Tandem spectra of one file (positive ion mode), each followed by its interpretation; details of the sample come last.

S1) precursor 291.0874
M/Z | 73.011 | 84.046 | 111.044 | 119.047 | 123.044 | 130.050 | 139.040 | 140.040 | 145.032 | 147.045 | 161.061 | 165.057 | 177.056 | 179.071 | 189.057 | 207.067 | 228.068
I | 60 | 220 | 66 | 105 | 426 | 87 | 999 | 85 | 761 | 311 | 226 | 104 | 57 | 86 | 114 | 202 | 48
[M+H]+ of C15H14O6; a weak lead is epicatechin, Oc1cc(O)c2c(c1)OC(c1ccc(O)c(O)c1)C(O)C2 or something close to it. tR 0.8 min.
Chance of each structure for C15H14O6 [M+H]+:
epicatechin, Oc1cc(O)c2c(c1)OC(c1ccc(O)c(O)c1)C(O)C2 (0.46)
Oc1cc(O)c(CC2OC2c2ccc(O)c(O)c2)c(O)c1 (0.12)
2-(2,3-dihydroxyphenyl)-3,4-dihydro-2H-chromene-3,5,7-triol, Oc1cc(O)c2c(c1)OC(c1cccc(O)c1O)C(O)C2 (0.04)
not listed (0.38)
Annotated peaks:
207.067 C11H11O4+ (C4H4O2 lost)
179.071 C10H11O3+
177.056 C10H9O3+
161.061 C10H9O2+
147.045 C9H7O2+
139.040 C7H7O3+
123.044 C7H7O2+
111.044 C6H7O2+

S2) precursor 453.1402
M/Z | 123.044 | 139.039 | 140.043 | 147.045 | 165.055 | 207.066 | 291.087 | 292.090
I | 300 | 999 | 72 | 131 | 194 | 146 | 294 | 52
[M+H]+ of C21H24O11; a weak lead is Catechin 7-O-glucopyranoside, OCC1OC(Oc2cc(O)c3c(c2)OC(c2ccc(O)c(O)c2)C(O)C3)C(O)C(O)C1O or something close to it. Class: Flavonoids. tR 0.8 min.
Chance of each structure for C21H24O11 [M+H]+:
Catechin 7-O-glucopyranoside, OCC1OC(Oc2cc(O)c3c(c2)OC(c2ccc(O)c(O)c2)C(O)C3)C(O)C(O)C1O (0.31)
Catechin-5-O-glucoside, OCC1OC(Oc2cc(O)cc3c2CC(O)C(c2ccc(O)c(O)c2)O3)C(O)C(O)C1O (0.17)
Catechin 4'-O-glucopyranoside, OCC1OC(Oc2ccc(C3Oc4cc(O)cc(O)c4CC3O)cc2O)C(O)C(O)C1O (0.07)
Catechin 3'-glucoside, OCC1OC(Oc2cc(C3Oc4cc(O)cc(O)c4CC3O)ccc2O)C(O)C(O)C1O (0.05)
not listed (0.40)
Annotated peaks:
291.087 C15H15O6+
207.066 C11H11O4+
165.055 C9H9O3+
147.045 C9H7O2+
139.039 C7H7O3+
123.044 C7H7O2+

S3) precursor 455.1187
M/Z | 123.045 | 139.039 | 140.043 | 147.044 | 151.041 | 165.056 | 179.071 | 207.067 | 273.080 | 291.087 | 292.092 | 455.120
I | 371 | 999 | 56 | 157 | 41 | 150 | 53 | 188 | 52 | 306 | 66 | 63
Ion C20H23O12+, likely [M+H]+ of C20H22O12; structure open. tR 0.8 min.
Annotated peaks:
455.120 C20H23O12+ precursor
291.087 C15H15O6+
207.067 C11H11O4+
179.071 C10H11O3+
165.056 C9H9O3+
147.044 C9H7O2+
139.039 C7H7O3+
123.045 C7H7O2+

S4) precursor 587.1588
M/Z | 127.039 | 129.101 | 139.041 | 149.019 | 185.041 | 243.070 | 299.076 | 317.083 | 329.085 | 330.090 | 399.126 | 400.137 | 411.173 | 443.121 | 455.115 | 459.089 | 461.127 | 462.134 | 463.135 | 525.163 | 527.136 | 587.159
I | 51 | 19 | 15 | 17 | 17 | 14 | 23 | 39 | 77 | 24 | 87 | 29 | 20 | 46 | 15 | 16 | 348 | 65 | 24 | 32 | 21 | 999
[M+Na]+ of C23H32O16; a weak lead is Cc1occc(=O)c1OC1OC(COC(=O)CC(C)(O)CC(=O)O)C(O)C(O)C1OC1OCC(O)(CO)C1O or something close to it. tR 3.1 min.
Chance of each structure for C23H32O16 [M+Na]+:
Cc1occc(=O)c1OC1OC(COC(=O)CC(C)(O)CC(=O)O)C(O)C(O)C1OC1OCC(O)(CO)C1O (0.68)
not listed (0.32)
Annotated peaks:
587.159 C23H32NaO16+ precursor
527.136 C21H28NaO14+ (C2H4O2 lost)
462.134 C17H27NaO13+•
461.127 C17H26NaO13+
455.115 C18H24NaO12+
443.121 C19H23O12+
399.126 C16H24NaO10+
329.085 C12H18NaO9+
317.083 C20H13O4+
243.070 C7H15O9+
127.039 C6H7O3+

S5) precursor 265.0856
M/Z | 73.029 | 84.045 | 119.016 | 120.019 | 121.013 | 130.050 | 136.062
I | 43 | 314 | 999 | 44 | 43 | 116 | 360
Likely Glutamyl-S-methylcysteine, CSCC(NC(=O)CCC(N)C(=O)O)C(=O)O (C9H16N2O5S, [M+H]+). tR 0.4 min.
Chance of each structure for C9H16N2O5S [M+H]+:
Glutamyl-S-methylcysteine, CSCC(NC(=O)CCC(N)C(=O)O)C(=O)O (0.71)
not listed (0.29)
Annotated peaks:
130.050 C5H8NO3+ (piece *C(=O)CCC(N)C(=O)O)
121.013 C3H5O5+
119.016 C4H7O2S+ (piece *C(CSC)C(=O)O)
84.045 C4H6NO+
73.029 C3H5O2+

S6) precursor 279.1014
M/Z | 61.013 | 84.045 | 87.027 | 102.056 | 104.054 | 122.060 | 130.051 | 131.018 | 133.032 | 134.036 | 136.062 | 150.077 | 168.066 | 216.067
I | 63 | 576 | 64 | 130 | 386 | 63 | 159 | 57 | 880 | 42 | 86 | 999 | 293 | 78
The ion is C10H19N2O5S+. tR 0.5 min.
Annotated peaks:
168.066 C8H10NO3+
136.062 C4H10NO4+
133.032 C5H9O2S+
130.051 C5H8NO3+
122.060 C7H8NO+
104.054 C4H10NS+
102.056 C4H8NO2+
87.027 C4H7S+
84.045 C4H6NO+

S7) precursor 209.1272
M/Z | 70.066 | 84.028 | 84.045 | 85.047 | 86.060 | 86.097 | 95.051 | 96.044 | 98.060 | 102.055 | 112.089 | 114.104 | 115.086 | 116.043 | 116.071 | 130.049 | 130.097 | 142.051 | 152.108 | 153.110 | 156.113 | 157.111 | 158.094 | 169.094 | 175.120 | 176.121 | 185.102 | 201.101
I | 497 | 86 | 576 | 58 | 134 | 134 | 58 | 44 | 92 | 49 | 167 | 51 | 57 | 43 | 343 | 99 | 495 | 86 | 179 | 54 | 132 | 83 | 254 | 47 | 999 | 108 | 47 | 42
Low-mass fragments fit 116.071 C5H10NO2+, 115.086 C5H11N2O+, 86.097 C5H12N+, 86.060 C4H8NO+, 84.045 C4H6NO+, 70.066 C4H8N+. Commonly read as 84.045 (glutamate or glutamine fragment), 70.066 (proline immonium), though other structures fit. tR 0.6 min.

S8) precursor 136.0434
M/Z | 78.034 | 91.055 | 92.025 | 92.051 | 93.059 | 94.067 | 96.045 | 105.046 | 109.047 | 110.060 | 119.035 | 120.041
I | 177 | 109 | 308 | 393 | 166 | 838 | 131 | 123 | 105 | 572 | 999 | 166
Unassigned. tR 0.4 min.

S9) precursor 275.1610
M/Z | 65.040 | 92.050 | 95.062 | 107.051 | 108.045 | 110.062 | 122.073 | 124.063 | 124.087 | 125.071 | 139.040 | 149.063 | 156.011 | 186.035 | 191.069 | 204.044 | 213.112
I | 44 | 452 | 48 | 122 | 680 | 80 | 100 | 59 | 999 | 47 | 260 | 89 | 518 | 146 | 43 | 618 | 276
Low-mass fragments fit 139.040 C7H7O3+. tR 3.0 min.

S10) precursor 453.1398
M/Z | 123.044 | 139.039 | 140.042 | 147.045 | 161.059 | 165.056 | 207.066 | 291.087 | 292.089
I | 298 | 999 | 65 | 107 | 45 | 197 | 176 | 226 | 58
[M+H]+ of C21H24O11; a weak lead is Catechin 7-O-glucopyranoside, OCC1OC(Oc2cc(O)c3c(c2)OC(c2ccc(O)c(O)c2)C(O)C3)C(O)C(O)C1O or something close to it. tR 2.6 min.
Chance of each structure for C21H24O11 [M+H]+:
Catechin 7-O-glucopyranoside, OCC1OC(Oc2cc(O)c3c(c2)OC(c2ccc(O)c(O)c2)C(O)C3)C(O)C(O)C1O (0.42)
Catechin-5-O-glucoside, OCC1OC(Oc2cc(O)cc3c2CC(O)C(c2ccc(O)c(O)c2)O3)C(O)C(O)C1O (0.17)
Catechin 4'-O-glucopyranoside, OCC1OC(Oc2ccc(C3Oc4cc(O)cc(O)c4CC3O)cc2O)C(O)C(O)C1O (0.07)
Catechin 3'-glucoside, OCC1OC(Oc2cc(C3Oc4cc(O)cc(O)c4CC3O)ccc2O)C(O)C(O)C1O (0.05)
not listed (0.29)
Annotated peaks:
291.087 C15H15O6+
207.066 C11H11O4+
165.056 C9H9O3+
147.045 C9H7O2+
139.039 C7H7O3+
123.044 C7H7O2+

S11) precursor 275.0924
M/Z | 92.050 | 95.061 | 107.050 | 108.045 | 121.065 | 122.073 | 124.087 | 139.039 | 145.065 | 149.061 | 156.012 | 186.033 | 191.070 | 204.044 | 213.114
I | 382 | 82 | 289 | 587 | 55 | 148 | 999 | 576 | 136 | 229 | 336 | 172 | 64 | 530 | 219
Best ion formula, uncertain: C15H15O5+. A better scan would help confirm this. tR 3.0 min.

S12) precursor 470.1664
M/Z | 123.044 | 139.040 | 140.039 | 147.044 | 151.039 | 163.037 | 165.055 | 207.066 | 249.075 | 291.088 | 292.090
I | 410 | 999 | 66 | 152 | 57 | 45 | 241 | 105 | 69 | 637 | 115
[M+NH4]+ of C21H24O11; a weak lead is Catechin 7-O-glucopyranoside, OCC1OC(Oc2cc(O)c3c(c2)OC(c2ccc(O)c(O)c2)C(O)C3)C(O)C(O)C1O or something close to it. tR 2.6 min.
Chance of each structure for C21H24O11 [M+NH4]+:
Catechin 7-O-glucopyranoside, OCC1OC(Oc2cc(O)c3c(c2)OC(c2ccc(O)c(O)c2)C(O)C3)C(O)C(O)C1O (0.38)
Catechin 3-O-glucose, OCC1OC(OC2Cc3c(O)cc(O)cc3OC2c2ccc(O)c(O)c2)C(O)C(O)C1O (0.11)
Catechin-5-O-glucoside, OCC1OC(Oc2cc(O)cc3c2CC(O)C(c2ccc(O)c(O)c2)O3)C(O)C(O)C1O (0.10)
Catechin 3'-glucoside, OCC1OC(Oc2cc(C3Oc4cc(O)cc(O)c4CC3O)ccc2O)C(O)C(O)C1O (0.04)
Catechin 4'-O-glucopyranoside, OCC1OC(Oc2ccc(C3Oc4cc(O)cc(O)c4CC3O)cc2O)C(O)C(O)C1O (0.04)
not listed (0.33)
Annotated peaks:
291.088 C15H15O6+
207.066 C11H11O4+
165.055 C9H9O3+
151.039 C8H7O3+
147.044 C9H7O2+
139.040 C7H7O3+
123.044 C7H7O2+

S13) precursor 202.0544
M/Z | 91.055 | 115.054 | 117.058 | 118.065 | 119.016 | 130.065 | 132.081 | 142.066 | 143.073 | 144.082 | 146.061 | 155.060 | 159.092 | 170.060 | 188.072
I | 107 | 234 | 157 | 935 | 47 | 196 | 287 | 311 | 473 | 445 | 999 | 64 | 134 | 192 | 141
Low-mass fragments fit 130.065 C9H8N+, 91.055 C7H7+. Commonly read as 130.065 (indole methylene), though other structures fit. tR 1.0 min.

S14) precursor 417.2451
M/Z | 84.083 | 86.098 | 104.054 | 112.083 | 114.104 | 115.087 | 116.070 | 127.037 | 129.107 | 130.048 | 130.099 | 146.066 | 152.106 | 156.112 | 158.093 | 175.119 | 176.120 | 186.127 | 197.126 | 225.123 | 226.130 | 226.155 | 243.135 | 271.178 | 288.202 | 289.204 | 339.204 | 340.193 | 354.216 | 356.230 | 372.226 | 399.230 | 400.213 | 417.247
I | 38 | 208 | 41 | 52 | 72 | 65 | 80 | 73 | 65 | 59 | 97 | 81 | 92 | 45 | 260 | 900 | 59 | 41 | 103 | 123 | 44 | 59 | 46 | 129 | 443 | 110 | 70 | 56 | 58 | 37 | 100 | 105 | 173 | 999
Ion C17H33N6O6+, likely [M+H]+ of C17H32N6O6; structure open. Class: Polypeptides. tR 0.6 min.
Annotated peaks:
417.247 C17H33N6O6+ precursor
372.226 C16H30N5O5+ (CH3NO lost)
356.230 C16H30N5O4+ (CH3NO2 lost)
354.216 C16H28N5O4+ (CH5NO2 lost)
339.204 C16H27N4O4+ (CH6N2O2 lost)
288.202 C12H26N5O3+
243.135 C11H19N2O4+
226.155 C11H20N3O2+
175.119 C6H15N4O2+
158.093 C6H12N3O2+
152.106 C7H12N4+•
116.070 C5H10NO2+
115.087 C5H11N2O+

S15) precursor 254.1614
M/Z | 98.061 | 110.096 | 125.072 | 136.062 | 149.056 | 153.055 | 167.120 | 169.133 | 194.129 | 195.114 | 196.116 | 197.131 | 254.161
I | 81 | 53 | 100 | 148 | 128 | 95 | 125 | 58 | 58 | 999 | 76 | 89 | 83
[M+H]+ of C11H19N5O2; a weak lead is Verpacamide A, NC(N)=NCCCC1NC(=O)C2CCCN2C1=O or something close to it. tR 0.5 min.
Chance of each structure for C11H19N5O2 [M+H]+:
Verpacamide A, NC(N)=NCCCC1NC(=O)C2CCCN2C1=O (0.64)
not listed (0.36)
Annotated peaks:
254.161 C11H20N5O2+ precursor
195.114 C10H15N2O2+ (CH5N3 lost)
194.129 C10H16N3O+ (CH4N2O lost)
136.062 C5H6N5+
125.072 C6H9N2O+
110.096 C7H12N+

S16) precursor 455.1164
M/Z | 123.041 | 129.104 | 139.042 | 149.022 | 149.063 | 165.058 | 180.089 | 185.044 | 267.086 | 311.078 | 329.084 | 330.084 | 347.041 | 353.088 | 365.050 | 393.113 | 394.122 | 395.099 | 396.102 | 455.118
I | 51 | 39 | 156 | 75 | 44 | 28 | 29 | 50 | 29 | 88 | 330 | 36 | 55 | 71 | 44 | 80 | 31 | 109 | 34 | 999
[M+Na]+ of C18H24O12; a weak lead is Licoagroside B, Cc1occc(=O)c1OC1OC(COC(=O)CC(C)(O)CC(=O)O)C(O)C(O)C1O or something close to it. tR 3.1 min.
Chance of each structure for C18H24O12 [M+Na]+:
Licoagroside B, Cc1occc(=O)c1OC1OC(COC(=O)CC(C)(O)CC(=O)O)C(O)C(O)C1O (0.68)
not listed (0.32)
Annotated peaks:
455.118 C18H24NaO12+ precursor
395.099 C18H19O10+ (H5NaO2 lost)
353.088 C16H17O9+
329.084 C12H18NaO9+
311.078 C14H15O8+
267.086 C13H15O6+
185.044 C6H10NaO5+
149.022 C6H6NaO3+

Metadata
Source given for the study: food metagenome
Acquired on: maXis
Preparation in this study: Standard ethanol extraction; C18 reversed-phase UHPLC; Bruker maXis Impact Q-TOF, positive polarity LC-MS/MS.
Study design: Global FoodOmics survey of metabolites in many fruits and vegetables, extracted with ethanol. Each run is a different food item, with no experimental treatment groups, plus blanks and a standard mix.
Extract: ethanol
Material: bean
Method: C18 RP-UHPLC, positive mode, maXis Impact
Data set: GFOP - Food - Plate12 fruit vegetable
